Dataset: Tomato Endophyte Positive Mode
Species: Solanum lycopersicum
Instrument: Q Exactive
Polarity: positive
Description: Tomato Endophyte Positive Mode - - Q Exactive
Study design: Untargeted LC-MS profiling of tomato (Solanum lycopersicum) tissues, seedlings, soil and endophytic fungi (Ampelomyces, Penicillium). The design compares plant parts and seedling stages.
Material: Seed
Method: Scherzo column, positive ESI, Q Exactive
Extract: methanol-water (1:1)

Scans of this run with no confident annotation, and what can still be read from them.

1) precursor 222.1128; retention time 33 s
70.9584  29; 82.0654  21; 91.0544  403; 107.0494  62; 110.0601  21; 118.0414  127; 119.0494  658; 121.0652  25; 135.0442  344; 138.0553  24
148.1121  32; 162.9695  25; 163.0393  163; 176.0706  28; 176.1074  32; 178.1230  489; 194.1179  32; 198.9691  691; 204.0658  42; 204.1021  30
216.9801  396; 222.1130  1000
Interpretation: Ion formula C12H16NO3+; adduct and structure open.
Peaks:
222.1130 C12H16NO3+ (precursor)
204.1021 C12H14NO2+ loss of H2O
194.1179 C11H16NO2+ loss of CO
178.1230 C11H16NO+ loss of CO2
176.1074 C11H14NO+ loss of CH2O2
176.0706 C10H10NO2+ loss of C2H6O
163.0393 C9H7O3+ loss of C3H9N
148.1121 C10H14N+ loss of C2H2O3
135.0442 C8H7O2+ loss of C4H9NO
119.0494 C8H7O+ loss of C4H9NO2
118.0414 C8H6O+•
107.0494 C7H7O+ loss of C5H9NO2
91.0544 C7H7+ loss of C5H9NO3

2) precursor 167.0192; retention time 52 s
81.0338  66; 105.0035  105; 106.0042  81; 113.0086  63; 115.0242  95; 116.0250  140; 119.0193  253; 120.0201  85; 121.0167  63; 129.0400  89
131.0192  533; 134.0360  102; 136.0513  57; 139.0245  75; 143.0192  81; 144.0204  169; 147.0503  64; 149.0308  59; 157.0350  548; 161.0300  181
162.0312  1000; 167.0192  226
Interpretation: No annotation.

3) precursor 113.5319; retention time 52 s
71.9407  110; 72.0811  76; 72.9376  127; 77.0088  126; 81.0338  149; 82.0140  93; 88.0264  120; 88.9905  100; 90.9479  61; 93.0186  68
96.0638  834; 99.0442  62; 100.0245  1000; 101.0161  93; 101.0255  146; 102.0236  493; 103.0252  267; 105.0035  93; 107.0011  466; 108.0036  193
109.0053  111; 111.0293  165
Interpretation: Unknown.

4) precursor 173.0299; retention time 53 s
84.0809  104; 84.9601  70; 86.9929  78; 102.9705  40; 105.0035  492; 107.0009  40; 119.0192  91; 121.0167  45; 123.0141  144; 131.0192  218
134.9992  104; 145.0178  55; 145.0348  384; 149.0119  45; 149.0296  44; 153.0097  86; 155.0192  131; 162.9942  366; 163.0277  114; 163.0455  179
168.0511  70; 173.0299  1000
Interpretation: Losses from the precursor: H2O to 155.0192, CO to 145.0348, C2H2O to 131.0192.

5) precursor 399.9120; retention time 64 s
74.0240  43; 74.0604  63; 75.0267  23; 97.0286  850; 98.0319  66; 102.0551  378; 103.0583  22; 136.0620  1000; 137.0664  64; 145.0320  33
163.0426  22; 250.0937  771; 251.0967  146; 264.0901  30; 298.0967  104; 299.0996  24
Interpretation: Fragments with one fitting formula: 136.0620 C5H6N5+, 102.0551 C4H8NO2+, 97.0286 C5H5O2+, 74.0604 C3H8NO+. Commonly read as 136.0620 (protonated adenine), though other structures fit.

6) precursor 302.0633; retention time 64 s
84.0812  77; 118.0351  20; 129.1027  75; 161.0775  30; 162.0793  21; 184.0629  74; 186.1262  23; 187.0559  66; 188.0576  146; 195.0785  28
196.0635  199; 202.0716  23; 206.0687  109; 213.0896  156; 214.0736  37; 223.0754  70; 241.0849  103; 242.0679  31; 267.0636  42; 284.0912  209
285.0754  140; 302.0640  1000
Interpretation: Best ion formula, uncertain: C10H17KNO7+. This ion alone may not settle the call.

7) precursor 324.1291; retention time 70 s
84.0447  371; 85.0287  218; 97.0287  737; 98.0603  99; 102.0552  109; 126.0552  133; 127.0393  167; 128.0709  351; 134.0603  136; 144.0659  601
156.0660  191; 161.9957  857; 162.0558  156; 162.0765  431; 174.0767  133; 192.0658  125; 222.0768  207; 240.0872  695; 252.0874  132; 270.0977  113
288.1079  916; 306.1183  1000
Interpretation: Ion C12H22NO9+, likely [M+H]+ of C12H21NO9; structure open.
Peaks:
306.1183 C12H20NO8+ loss of H2O
288.1079 C12H18NO7+ loss of 2 H2O
270.0977 C12H16NO6+ loss of 3 H2O
252.0874 C12H14NO5+ loss of H8O4
240.0872 C11H14NO5+ loss of CH8O4
222.0768 C11H12NO4+ loss of CH10O5
192.0658 C10H10NO3+ loss of C2H12O6
174.0767 C7H12NO4+ loss of C5H10O5
162.0765 C6H12NO4+ loss of C6H10O5
162.0558 C9H8NO2+ loss of C3H14O7
156.0660 C7H10NO3+ loss of C5H12O6
144.0659 C6H10NO3+ loss of C6H12O6
134.0603 C8H8NO+ loss of C4H14O8
128.0709 C6H10NO2+ loss of C6H12O7
127.0393 C6H7O3+ loss of C6H15NO6
126.0552 C6H8NO2+ loss of C6H14O7
102.0552 C4H8NO2+
98.0603 C5H8NO+
97.0287 C5H5O2+
85.0287 C4H5O2+
84.0447 C4H6NO+

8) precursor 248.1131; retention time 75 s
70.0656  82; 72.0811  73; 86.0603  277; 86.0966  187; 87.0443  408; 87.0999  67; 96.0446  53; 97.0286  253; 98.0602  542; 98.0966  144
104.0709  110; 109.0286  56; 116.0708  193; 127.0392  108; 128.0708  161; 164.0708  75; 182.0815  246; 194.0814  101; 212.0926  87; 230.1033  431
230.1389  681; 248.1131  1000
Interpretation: Ion formula C10H18NO6+; adduct and structure open. Class: Carboxylic acids and derivatives.
Peaks:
248.1131 C10H18NO6+ (precursor)
230.1033 C10H16NO5+ loss of H2O
212.0926 C10H14NO4+ loss of 2 H2O
194.0814 C10H12NO3+ loss of 3 H2O
182.0815 C9H12NO3+ loss of CH6O3
164.0708 C9H10NO2+ loss of CH8O4
128.0708 C6H10NO2+ loss of C4H8O4
127.0392 C6H7O3+ loss of C4H11NO3
116.0708 C5H10NO2+ loss of C5H8O4
109.0286 C6H5O2+ loss of C4H13NO4
104.0709 C4H10NO2+ loss of C6H8O4
98.0966 C6H12N+ loss of C4H6O6
98.0602 C5H8NO+ loss of C5H10O5
97.0286 C5H5O2+ loss of C5H13NO4
96.0446 C5H6NO+ loss of C5H12O5
87.0443 C4H7O2+ loss of C6H11NO4
86.0966 C5H12N+ loss of C5H6O6
86.0603 C4H8NO+ loss of C6H10O5
72.0811 C4H10N+ loss of C6H8O6
70.0656 C4H8N+ loss of C6H10O6

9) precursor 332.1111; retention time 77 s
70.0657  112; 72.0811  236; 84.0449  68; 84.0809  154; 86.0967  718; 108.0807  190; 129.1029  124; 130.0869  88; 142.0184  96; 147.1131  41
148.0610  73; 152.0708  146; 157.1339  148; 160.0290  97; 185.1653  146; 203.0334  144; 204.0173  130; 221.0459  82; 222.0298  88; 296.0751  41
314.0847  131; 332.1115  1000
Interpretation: Best ion formula, uncertain: C12H23KNO7+. This ion alone may not settle the call.
Peaks:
332.1115 C12H23KNO7+ (precursor)
222.0298 C9H11KO4+•
221.0459 C9H12KNO3+•
160.0290 C8H9KO+•
152.0708 C8H10NO2+ loss of C4H13KO5
148.0610 C5H10NO4+ loss of C7H13KO3
142.0184 C8H7K+•
130.0869 C6H12NO2+
108.0807 C7H10N+
86.0967 C5H12N+
84.0809 C5H10N+
84.0449 C4H6NO+
72.0811 C4H10N+
70.0657 C4H8N+

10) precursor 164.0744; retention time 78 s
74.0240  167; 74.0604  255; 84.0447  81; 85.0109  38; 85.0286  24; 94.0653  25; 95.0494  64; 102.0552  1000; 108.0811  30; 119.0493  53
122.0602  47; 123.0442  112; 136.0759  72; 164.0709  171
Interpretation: Likely S-methylmethionine, C[S+](C)CCC(N)C(=O)O (C6H14NO2S, [M]+). Class: Carboxylic acids and derivatives.
Candidates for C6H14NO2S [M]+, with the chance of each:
S-methylmethionine, C[S+](C)CCC(N)C(=O)O 88%
none of these 12%
Peaks:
102.0552 C4H8NO2+ from *CCC(N)C(=O)O
95.0494 C6H7O+ loss of H7NOS
84.0447 C4H6NO+ loss of C2H8OS
74.0604 C3H8NO+ loss of C3H6OS
74.0240 C2H4NO2+ loss of C4H10S

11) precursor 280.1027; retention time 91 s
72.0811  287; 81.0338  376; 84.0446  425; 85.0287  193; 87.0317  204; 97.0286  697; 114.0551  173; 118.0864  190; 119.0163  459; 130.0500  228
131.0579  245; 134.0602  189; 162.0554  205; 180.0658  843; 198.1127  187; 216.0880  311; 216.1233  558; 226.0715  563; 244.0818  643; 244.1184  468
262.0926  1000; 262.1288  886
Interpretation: Ion C10H18NO8+, likely [M+H]+ of C10H17NO8; structure open. A better scan would help confirm this.
Candidates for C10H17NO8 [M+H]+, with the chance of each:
O=C(O)CCC(NCC1(O)OCC(O)C1O)C(=O)O (in silico) 6%
O=C(O)CCC(NCC(=O)C(O)C(O)CO)C(=O)O (in silico) 3%
NC(CCC(=O)O)C(=O)OCC1OC(O)C(O)C1O 3%
none of these 88%
Peaks:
262.0926 C10H16NO7+ loss of H2O
244.0818 C10H14NO6+ loss of 2 H2O
226.0715 C10H12NO5+ loss of 3 H2O
216.0880 C9H14NO5+ loss of CH2O2 + H2O
180.0658 C9H10NO3+ loss of CH8O5
162.0554 C9H8NO2+ loss of CH10O6
134.0602 C8H8NO+ loss of C2H10O7
130.0500 C5H8NO3+ loss of C5H10O5
118.0864 C5H12NO2+ loss of C5H6O6
114.0551 C5H8NO2+ loss of C5H10O6
97.0286 C5H5O2+ loss of C5H13NO6
85.0287 C4H5O2+ loss of C6H13NO6
84.0446 C4H6NO+ loss of C6H12O7
81.0338 C5H5O+ loss of C5H13NO7
72.0811 C4H10N+

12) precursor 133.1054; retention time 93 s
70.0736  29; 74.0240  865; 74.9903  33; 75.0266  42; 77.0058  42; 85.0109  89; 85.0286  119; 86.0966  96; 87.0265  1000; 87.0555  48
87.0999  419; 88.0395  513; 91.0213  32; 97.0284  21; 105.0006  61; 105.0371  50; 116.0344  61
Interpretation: Ion formula C6H14NO2+; adduct and structure open. The selected precursor is its M+1 isotope peak.

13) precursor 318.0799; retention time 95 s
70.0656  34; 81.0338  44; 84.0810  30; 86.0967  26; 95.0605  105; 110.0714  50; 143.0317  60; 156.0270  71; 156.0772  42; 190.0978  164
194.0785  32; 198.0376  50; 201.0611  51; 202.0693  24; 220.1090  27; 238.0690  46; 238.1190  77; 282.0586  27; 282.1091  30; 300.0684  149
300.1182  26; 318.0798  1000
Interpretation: Ion formula C10H17NNaO9+; adduct and structure open.
Peaks:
318.0798 C10H17NNaO9+ (precursor)
300.0684 C10H15NNaO8+ loss of H2O
238.0690 C9H13NNaO5+ loss of CH4O4
202.0693 C6H13NNaO5+ loss of C4H4O4
201.0611 C5H13O8+ loss of C5H4NNaO
198.0376 C6H9NNaO5+ loss of C4H8O4
194.0785 C8H13NNaO3+ loss of C2H4O6
156.0270 C4H7NNaO4+ loss of C6H10O5
143.0317 C4H8NaO4+ loss of C6H9NO5
86.0967 C5H12N+
84.0810 C5H10N+
81.0338 C5H5O+
70.0656 C4H8N+

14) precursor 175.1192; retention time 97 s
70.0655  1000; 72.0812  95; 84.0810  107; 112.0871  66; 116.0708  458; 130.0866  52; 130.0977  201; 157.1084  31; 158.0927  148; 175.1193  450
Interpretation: Likely Arginine, NC(N)=NCCCC(N)C(=O)O (C6H14N4O2, [M+H]+). Class: Carboxylic acids and derivatives.
Candidates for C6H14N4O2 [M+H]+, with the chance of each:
Arginine, NC(N)=NCCCC(N)C(=O)O 83%
none of these 17%
Peaks:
175.1193 C6H15N4O2+ (precursor)
158.0927 C6H12N3O2+ loss of NH3
130.0977 C5H12N3O+ loss of CH3NO
116.0708 C5H10NO2+ from *CCCC(N)C(=O)O
112.0871 C5H10N3+ loss of CH5NO2
84.0810 C5H10N+ loss of CH5N3O2
72.0812 C4H10N+ loss of C2H5N3O2
70.0655 C4H8N+ loss of C2H7N3O2

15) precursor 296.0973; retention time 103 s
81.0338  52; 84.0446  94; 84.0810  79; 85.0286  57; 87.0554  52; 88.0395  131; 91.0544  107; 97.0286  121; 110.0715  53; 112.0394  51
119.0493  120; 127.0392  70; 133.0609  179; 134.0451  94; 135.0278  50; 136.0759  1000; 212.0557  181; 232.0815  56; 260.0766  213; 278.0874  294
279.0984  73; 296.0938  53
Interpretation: Best ion formula, uncertain: C10H18NO9+.
Peaks:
278.0874 C10H16NO8+ loss of H2O
260.0766 C10H14NO7+ loss of 2 H2O
232.0815 C9H14NO6+ loss of CH2O2 + H2O
212.0557 C9H10NO5+ loss of CH8O4
136.0759 C8H10NO+ loss of C2H8O8
134.0451 C4H8NO4+ loss of C6H10O5
127.0392 C6H7O3+ loss of C4H11NO6
119.0493 C8H7O+ loss of C2H11NO8
112.0394 C5H6NO2+ loss of C5H12O7
97.0286 C5H5O2+ loss of C5H13NO7
91.0544 C7H7+
88.0395 C3H6NO2+
85.0286 C4H5O2+
84.0810 C5H10N+
84.0446 C4H6NO+
81.0338 C5H5O+
